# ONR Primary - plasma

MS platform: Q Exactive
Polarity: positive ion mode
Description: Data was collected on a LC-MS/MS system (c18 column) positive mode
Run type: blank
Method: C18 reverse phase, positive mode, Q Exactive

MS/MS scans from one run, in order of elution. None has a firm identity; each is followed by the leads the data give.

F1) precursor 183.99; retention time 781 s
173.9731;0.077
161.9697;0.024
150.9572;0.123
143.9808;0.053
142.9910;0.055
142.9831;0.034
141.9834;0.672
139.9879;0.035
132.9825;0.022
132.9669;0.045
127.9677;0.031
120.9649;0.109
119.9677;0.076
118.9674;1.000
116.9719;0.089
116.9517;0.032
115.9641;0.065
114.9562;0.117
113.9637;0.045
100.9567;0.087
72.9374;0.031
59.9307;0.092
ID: Reads as inorganic or metal-containing ion.

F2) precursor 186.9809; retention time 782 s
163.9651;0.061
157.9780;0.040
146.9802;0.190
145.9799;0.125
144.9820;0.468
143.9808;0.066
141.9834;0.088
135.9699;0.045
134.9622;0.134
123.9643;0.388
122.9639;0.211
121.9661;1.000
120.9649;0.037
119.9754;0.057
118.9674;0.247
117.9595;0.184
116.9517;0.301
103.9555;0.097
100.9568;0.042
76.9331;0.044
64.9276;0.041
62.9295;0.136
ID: Reads as inorganic or metal-containing ion.

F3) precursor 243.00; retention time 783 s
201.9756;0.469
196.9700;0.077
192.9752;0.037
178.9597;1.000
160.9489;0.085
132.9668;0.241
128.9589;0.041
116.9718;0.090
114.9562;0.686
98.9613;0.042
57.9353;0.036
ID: Reads as inorganic or metal-containing ion.

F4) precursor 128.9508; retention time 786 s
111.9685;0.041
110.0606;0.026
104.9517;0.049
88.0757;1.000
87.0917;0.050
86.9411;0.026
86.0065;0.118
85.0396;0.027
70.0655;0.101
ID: Unknown.

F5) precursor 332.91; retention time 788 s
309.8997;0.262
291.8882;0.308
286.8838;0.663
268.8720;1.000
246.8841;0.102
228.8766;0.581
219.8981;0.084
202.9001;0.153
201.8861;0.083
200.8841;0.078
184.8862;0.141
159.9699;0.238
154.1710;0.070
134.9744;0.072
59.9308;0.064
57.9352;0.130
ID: Reads as inorganic or metal-containing ion.

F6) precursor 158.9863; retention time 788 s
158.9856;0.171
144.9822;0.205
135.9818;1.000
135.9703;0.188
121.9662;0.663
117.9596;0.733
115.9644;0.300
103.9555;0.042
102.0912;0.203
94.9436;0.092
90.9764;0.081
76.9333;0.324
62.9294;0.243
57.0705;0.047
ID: Reads as inorganic or metal-containing ion.

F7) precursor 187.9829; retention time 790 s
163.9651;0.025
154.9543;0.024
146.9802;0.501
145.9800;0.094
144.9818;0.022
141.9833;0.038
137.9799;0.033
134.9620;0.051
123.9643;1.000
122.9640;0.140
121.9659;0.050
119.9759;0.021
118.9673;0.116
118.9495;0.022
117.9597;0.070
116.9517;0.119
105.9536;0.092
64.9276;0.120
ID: Reads as inorganic or metal-containing ion.

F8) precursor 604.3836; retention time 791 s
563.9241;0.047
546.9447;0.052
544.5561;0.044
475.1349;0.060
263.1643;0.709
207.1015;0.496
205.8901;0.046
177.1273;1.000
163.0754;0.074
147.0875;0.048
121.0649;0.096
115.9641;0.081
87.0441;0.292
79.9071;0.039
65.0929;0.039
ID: Unassigned.

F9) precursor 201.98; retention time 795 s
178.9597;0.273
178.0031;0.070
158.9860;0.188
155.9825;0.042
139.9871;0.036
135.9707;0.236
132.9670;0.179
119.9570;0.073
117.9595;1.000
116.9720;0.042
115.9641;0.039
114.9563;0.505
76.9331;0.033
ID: Reads as inorganic or metal-containing ion.

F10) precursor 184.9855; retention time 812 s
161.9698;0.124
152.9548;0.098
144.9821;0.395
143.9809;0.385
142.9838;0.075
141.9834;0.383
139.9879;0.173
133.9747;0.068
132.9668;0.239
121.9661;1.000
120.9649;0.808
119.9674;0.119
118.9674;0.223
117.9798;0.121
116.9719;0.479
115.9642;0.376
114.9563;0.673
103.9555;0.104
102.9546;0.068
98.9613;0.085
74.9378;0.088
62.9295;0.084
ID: Reads as inorganic or metal-containing ion.

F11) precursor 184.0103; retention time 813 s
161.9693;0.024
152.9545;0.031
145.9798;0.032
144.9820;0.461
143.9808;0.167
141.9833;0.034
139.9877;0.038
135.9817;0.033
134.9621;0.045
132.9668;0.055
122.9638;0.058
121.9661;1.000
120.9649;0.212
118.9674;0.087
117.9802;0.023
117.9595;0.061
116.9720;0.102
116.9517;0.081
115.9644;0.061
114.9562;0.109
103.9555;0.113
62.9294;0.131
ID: Reads as inorganic or metal-containing ion.

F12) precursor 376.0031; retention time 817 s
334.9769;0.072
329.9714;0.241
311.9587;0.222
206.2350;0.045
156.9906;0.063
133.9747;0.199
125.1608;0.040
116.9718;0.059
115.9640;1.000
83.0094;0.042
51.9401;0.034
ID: Reads as inorganic or metal-containing ion.

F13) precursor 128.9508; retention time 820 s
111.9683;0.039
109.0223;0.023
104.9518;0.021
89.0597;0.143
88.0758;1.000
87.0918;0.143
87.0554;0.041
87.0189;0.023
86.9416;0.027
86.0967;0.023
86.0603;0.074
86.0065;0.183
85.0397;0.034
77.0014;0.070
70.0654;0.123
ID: No confident match or formula.

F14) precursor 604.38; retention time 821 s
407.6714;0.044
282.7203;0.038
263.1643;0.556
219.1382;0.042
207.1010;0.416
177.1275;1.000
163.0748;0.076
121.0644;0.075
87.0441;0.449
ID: No confident match or formula.

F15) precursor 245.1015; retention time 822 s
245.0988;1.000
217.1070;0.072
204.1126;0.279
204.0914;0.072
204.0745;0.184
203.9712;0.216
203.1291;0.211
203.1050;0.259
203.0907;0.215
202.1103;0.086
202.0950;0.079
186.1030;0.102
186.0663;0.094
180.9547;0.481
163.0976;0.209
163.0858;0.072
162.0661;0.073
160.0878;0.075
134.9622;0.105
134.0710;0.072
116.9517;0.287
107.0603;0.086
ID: No confident match or formula.

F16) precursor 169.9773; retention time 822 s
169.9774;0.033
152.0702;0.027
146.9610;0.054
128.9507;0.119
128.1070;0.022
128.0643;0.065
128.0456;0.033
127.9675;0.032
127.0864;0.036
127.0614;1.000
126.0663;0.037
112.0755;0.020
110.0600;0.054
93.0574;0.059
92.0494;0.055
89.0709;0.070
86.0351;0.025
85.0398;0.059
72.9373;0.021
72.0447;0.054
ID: Reads as inorganic or metal-containing ion. This scan alone may not settle the call.

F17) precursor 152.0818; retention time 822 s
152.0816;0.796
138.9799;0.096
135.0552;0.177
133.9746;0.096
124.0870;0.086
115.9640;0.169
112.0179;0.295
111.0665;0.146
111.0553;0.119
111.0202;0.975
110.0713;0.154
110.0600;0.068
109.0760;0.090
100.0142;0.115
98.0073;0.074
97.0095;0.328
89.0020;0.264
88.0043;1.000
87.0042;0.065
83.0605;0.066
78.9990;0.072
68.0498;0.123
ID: Unassigned.

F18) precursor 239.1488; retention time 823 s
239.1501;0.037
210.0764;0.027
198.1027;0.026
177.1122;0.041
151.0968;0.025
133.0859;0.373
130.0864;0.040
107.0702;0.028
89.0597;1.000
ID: Unassigned.

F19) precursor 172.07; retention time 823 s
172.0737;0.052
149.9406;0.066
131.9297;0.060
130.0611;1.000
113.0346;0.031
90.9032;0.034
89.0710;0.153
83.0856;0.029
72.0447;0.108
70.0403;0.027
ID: Not annotated.

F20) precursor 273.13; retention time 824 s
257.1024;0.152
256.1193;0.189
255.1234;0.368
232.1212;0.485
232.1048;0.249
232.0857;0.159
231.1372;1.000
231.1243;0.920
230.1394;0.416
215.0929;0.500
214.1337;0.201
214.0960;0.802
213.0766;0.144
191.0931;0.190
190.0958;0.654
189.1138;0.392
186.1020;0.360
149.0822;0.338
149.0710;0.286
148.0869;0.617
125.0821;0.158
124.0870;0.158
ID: No annotation.

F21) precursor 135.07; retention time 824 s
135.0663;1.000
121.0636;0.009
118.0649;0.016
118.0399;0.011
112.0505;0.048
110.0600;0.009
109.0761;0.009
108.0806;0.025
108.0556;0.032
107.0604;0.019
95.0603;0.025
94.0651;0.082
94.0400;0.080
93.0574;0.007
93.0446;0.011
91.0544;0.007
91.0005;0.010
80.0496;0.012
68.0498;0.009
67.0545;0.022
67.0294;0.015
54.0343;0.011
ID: Unassigned.

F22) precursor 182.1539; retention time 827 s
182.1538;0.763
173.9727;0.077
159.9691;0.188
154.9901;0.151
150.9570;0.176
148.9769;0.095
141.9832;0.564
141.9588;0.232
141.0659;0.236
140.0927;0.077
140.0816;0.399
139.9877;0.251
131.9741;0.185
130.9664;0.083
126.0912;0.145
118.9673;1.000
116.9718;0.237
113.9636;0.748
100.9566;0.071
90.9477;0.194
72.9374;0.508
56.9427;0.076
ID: Not annotated.
